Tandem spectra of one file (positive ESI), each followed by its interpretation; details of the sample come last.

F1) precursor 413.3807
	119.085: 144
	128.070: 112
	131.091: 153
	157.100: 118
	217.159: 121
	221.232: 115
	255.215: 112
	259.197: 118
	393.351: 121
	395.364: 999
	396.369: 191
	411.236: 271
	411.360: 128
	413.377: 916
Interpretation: The ion is C29H49O+. A better scan would help confirm this. It comes off at 412 s.

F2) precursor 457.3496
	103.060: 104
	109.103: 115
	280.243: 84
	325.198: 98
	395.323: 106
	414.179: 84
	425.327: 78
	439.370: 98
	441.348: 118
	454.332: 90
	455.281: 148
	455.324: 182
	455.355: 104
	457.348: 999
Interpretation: Best ion formula, uncertain: C24H50NaO6+. Another ion of the same compound would help confirm this. It comes off at 451 s.

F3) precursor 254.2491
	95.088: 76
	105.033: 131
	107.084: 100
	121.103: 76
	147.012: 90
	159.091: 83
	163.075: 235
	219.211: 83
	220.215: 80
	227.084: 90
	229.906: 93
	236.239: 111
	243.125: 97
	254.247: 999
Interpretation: Best ion formula, uncertain: C16H32NO+. It comes off at 286 s.

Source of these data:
Source: Homo sapiens
Mass spectrometer: maXis
This injection: material: skin swab
Project: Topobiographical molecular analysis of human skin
